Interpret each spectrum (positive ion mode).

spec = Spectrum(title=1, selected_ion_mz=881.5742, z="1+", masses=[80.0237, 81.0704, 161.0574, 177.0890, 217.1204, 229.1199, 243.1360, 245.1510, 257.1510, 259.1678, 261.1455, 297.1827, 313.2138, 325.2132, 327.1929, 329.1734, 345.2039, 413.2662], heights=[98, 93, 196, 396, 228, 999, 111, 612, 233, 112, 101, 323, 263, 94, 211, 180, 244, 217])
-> Low-mass fragments fit 81.0704 C6H9+. No confident formula. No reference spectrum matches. It comes off at 412 s.

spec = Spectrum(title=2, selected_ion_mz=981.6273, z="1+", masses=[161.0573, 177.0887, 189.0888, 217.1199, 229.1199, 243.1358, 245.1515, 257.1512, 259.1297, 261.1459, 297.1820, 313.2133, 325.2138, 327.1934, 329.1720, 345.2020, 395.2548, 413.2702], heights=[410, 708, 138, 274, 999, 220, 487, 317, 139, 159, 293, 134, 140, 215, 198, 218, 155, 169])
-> No confident formula. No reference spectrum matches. It comes off at 412 s.

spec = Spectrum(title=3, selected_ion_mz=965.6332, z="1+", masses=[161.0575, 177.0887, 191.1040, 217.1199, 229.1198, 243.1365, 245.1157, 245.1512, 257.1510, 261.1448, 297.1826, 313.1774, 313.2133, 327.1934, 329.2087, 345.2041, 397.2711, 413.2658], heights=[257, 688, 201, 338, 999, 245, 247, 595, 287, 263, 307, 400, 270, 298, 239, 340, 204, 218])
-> No confident formula. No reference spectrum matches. It comes off at 413 s.

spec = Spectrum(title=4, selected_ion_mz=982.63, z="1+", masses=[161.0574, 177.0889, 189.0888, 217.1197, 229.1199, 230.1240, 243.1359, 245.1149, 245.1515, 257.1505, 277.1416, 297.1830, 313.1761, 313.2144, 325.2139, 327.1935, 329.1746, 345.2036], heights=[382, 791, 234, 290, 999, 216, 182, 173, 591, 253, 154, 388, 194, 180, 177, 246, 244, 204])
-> No confident formula. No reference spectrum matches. It comes off at 413 s.

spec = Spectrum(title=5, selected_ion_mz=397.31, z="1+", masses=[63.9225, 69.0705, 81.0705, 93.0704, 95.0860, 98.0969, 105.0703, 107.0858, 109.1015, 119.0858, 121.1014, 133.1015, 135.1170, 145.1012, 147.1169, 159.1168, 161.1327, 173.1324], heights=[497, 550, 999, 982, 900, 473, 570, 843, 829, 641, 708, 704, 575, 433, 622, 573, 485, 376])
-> Low-mass fragments fit 173.1324 C13H17+, 161.1327 C12H17+, 159.1168 C12H15+, 147.1169 C11H15+, 145.1012 C11H13+, 135.1170 C10H15+, 133.1015 C10H13+, 119.0858 C9H11+, 109.1015 C8H13+, 107.0858 C8H11+, 105.0703 C8H9+, 98.0969 C6H12N+, 95.0860 C7H11+, 93.0704 C7H9+, 81.0705 C6H9+, 69.0705 C5H9+. No confident formula. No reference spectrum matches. It comes off at 413 s.

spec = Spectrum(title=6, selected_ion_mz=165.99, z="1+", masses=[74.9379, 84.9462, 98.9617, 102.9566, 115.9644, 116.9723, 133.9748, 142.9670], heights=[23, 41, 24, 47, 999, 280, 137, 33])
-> Likely inorganic or metal-containing ion. It comes off at 414 s.

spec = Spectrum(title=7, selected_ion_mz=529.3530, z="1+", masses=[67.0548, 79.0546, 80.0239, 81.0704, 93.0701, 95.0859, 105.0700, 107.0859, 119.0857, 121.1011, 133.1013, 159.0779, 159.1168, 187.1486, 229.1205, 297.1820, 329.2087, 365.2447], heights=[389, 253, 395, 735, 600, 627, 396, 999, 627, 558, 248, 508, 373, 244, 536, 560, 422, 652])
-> Low-mass fragments fit 159.1168 C12H15+, 133.1013 C10H13+, 119.0857 C9H11+, 107.0859 C8H11+, 105.0700 C8H9+, 95.0859 C7H11+, 93.0701 C7H9+, 81.0704 C6H9+, 80.0239 C3H2N3+, 79.0546 C6H7+, 67.0548 C5H7+. No confident formula. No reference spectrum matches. It comes off at 415 s.

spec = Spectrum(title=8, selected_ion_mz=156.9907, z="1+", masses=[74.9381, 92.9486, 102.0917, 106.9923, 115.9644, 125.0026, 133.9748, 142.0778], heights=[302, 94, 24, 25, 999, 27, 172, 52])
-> Likely inorganic or metal-containing ion. It comes off at 415 s.

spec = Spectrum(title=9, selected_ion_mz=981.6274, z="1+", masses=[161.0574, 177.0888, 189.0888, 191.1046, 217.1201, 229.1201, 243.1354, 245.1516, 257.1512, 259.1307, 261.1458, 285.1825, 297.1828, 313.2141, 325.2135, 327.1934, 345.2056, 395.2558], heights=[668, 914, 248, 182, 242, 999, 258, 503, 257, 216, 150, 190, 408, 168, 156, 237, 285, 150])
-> No confident formula. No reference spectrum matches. It comes off at 416 s.

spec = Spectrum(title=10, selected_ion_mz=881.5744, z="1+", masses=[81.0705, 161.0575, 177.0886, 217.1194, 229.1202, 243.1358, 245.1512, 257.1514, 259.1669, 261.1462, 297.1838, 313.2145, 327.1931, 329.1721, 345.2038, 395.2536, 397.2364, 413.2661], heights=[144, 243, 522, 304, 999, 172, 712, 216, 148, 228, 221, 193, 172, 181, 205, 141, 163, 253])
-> Low-mass fragments fit 81.0705 C6H9+. No confident formula. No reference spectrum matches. It comes off at 416 s.

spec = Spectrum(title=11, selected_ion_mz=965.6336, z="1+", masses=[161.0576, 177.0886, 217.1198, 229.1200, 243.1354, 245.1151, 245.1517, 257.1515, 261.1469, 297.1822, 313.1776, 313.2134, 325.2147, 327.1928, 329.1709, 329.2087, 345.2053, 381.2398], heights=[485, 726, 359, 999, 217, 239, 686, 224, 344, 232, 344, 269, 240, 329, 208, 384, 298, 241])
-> No confident formula. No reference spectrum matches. It comes off at 416 s.

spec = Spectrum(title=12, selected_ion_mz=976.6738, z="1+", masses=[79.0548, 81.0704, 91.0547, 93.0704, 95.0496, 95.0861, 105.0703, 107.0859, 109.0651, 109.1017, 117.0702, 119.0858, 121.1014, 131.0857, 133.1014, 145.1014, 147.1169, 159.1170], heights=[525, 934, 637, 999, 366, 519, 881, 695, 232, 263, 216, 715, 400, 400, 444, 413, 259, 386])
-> Low-mass fragments fit 159.1170 C12H15+, 147.1169 C11H15+, 145.1014 C11H13+, 133.1014 C10H13+, 131.0857 C10H11+, 119.0858 C9H11+, 117.0702 C9H9+, 109.1017 C8H13+, 109.0651 C7H9O+, 107.0859 C8H11+, 105.0703 C8H9+, 95.0861 C7H11+, 95.0496 C6H7O+, 93.0704 C7H9+, 91.0547 C7H7+, 81.0704 C6H9+, 79.0548 C6H7+. No confident formula. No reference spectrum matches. It comes off at 416 s.

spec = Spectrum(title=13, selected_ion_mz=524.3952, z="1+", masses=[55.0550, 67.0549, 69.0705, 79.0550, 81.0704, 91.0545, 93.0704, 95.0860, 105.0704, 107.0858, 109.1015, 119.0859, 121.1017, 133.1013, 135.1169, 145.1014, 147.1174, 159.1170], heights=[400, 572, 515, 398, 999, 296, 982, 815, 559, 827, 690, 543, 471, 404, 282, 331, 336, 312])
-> Low-mass fragments fit 159.1170 C12H15+, 147.1174 C11H15+, 145.1014 C11H13+, 135.1169 C10H15+, 133.1013 C10H13+, 119.0859 C9H11+, 109.1015 C8H13+, 107.0858 C8H11+, 105.0704 C8H9+, 95.0860 C7H11+, 93.0704 C7H9+, 91.0545 C7H7+, 81.0704 C6H9+, 79.0550 C6H7+, 69.0705 C5H9+, 67.0549 C5H7+. No confident formula. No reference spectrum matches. It comes off at 417 s.

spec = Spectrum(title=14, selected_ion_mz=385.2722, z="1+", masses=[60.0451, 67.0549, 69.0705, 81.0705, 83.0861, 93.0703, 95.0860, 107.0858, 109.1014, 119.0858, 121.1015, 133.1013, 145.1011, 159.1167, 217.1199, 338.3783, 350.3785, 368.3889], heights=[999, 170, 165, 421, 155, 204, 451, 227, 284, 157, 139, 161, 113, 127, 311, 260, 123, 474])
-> Low-mass fragments fit 159.1167 C12H15+, 145.1011 C11H13+, 133.1013 C10H13+, 119.0858 C9H11+, 109.1014 C8H13+, 107.0858 C8H11+, 95.0860 C7H11+, 93.0703 C7H9+, 83.0861 C6H11+, 81.0705 C6H9+, 69.0705 C5H9+, 67.0549 C5H7+, 60.0451 C2H6NO+. No confident formula. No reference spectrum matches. It comes off at 417 s.

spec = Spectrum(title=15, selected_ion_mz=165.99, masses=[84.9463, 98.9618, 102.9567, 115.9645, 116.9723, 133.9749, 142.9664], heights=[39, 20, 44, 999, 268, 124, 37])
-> Likely inorganic or metal-containing ion. It comes off at 418 s.

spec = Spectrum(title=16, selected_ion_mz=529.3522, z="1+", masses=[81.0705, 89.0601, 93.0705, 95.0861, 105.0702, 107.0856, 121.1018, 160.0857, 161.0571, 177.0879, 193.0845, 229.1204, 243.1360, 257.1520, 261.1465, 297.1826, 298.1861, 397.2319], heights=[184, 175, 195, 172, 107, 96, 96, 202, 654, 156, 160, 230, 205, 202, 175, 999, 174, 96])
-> Low-mass fragments fit 107.0856 C8H11+, 105.0702 C8H9+, 95.0861 C7H11+, 93.0705 C7H9+, 89.0601 C4H9O2+, 81.0705 C6H9+. No confident formula. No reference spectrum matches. It comes off at 418 s.

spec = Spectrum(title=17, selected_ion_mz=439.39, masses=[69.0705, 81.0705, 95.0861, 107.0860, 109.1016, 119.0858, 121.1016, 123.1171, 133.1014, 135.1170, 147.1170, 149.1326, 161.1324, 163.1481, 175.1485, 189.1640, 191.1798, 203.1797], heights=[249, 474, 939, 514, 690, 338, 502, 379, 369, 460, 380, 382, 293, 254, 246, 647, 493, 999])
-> Low-mass fragments fit 163.1481 C12H19+, 161.1324 C12H17+, 149.1326 C11H17+, 147.1170 C11H15+, 135.1170 C10H15+, 133.1014 C10H13+, 123.1171 C9H15+, 119.0858 C9H11+, 109.1016 C8H13+, 107.0860 C8H11+, 95.0861 C7H11+, 81.0705 C6H9+, 69.0705 C5H9+. No confident formula. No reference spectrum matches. It comes off at 419 s.

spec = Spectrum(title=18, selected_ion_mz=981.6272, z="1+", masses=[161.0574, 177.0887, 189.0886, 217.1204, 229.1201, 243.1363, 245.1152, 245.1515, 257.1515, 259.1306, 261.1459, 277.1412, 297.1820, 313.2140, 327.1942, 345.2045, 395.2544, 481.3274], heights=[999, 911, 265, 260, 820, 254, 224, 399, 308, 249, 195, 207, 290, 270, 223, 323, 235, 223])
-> No confident formula. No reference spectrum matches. It comes off at 419 s.

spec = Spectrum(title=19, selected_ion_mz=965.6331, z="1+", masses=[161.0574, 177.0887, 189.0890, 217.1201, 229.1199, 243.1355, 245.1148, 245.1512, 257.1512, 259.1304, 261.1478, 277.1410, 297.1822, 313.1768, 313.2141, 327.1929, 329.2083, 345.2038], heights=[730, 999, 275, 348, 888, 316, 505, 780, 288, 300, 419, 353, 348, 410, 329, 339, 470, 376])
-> No confident formula. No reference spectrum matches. It comes off at 420 s.

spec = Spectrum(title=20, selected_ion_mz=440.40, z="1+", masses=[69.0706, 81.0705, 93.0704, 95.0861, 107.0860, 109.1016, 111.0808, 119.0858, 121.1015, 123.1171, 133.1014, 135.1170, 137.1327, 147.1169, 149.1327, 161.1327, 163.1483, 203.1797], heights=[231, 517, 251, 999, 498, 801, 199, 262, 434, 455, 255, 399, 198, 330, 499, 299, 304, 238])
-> Low-mass fragments fit 163.1483 C12H19+, 161.1327 C12H17+, 149.1327 C11H17+, 147.1169 C11H15+, 137.1327 C10H17+, 135.1170 C10H15+, 133.1014 C10H13+, 123.1171 C9H15+, 119.0858 C9H11+, 111.0808 C7H11O+, 109.1016 C8H13+, 107.0860 C8H11+, 95.0861 C7H11+, 93.0704 C7H9+, 81.0705 C6H9+, 69.0706 C5H9+. No confident formula. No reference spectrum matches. It comes off at 420 s.

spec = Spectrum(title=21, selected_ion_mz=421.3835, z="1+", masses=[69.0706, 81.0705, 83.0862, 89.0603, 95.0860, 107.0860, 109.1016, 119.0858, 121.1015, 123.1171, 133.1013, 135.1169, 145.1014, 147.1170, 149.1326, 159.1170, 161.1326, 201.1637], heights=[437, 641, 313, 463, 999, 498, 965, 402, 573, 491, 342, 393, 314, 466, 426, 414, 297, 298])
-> Low-mass fragments fit 161.1326 C12H17+, 159.1170 C12H15+, 149.1326 C11H17+, 147.1170 C11H15+, 145.1014 C11H13+, 135.1169 C10H15+, 133.1013 C10H13+, 123.1171 C9H15+, 119.0858 C9H11+, 109.1016 C8H13+, 107.0860 C8H11+, 95.0860 C7H11+, 89.0603 C4H9O2+, 83.0862 C6H11+, 81.0705 C6H9+, 69.0706 C5H9+. No confident formula. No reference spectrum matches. It comes off at 420 s.

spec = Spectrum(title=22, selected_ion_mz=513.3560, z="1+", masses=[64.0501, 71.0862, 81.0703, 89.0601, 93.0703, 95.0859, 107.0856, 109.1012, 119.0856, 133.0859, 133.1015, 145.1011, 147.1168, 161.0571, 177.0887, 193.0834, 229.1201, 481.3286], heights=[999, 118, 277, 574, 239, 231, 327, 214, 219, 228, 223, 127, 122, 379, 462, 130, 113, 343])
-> Low-mass fragments fit 147.1168 C11H15+, 145.1011 C11H13+, 133.1015 C10H13+, 133.0859 C6H13O3+, 119.0856 C9H11+, 109.1012 C8H13+, 107.0856 C8H11+, 95.0859 C7H11+, 93.0703 C7H9+, 89.0601 C4H9O2+, 81.0703 C6H9+, 71.0862 C5H11+. No confident formula. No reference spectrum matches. It comes off at 421 s.

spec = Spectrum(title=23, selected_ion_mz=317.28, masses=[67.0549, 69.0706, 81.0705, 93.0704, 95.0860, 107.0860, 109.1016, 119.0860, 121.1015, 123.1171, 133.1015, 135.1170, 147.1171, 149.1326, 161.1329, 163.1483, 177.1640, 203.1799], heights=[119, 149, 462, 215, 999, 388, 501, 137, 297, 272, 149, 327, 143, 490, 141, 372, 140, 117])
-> Low-mass fragments fit 123.1171 C9H15+, 109.1016 C8H13+, 107.0860 C8H11+, 95.0860 C7H11+, 93.0704 C7H9+, 81.0705 C6H9+, 69.0706 C5H9+, 67.0549 C5H7+. No confident formula. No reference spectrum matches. It comes off at 421 s.

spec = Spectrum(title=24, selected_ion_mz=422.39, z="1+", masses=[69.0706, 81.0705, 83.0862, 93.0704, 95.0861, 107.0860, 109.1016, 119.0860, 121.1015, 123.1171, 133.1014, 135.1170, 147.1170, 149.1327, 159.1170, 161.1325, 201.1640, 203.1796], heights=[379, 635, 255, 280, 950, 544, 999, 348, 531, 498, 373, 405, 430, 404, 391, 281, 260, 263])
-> Low-mass fragments fit 161.1325 C12H17+, 159.1170 C12H15+, 149.1327 C11H17+, 147.1170 C11H15+, 135.1170 C10H15+, 133.1014 C10H13+, 123.1171 C9H15+, 119.0860 C9H11+, 109.1016 C8H13+, 107.0860 C8H11+, 95.0861 C7H11+, 93.0704 C7H9+, 83.0862 C6H11+, 81.0705 C6H9+, 69.0706 C5H9+. No confident formula. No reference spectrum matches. It comes off at 421 s.

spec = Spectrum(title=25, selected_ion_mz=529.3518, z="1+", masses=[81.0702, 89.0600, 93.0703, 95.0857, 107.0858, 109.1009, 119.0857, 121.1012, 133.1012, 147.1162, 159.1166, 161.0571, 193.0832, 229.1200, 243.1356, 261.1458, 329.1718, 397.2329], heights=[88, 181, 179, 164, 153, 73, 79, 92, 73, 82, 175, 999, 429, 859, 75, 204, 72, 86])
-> Low-mass fragments fit 159.1166 C12H15+, 133.1012 C10H13+, 119.0857 C9H11+, 109.1009 C8H13+, 107.0858 C8H11+, 95.0857 C7H11+, 93.0703 C7H9+, 89.0600 C4H9O2+, 81.0702 C6H9+. No confident formula. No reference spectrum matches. It comes off at 421 s.

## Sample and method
Organism: Euphorbiaceae
MS platform: Q-Exactive Plus
Preparation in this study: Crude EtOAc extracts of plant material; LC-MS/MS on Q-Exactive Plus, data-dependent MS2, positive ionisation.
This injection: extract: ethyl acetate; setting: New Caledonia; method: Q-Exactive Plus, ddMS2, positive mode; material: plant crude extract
Data set: New Caledonian Euphorbiaceae part2
MassIVE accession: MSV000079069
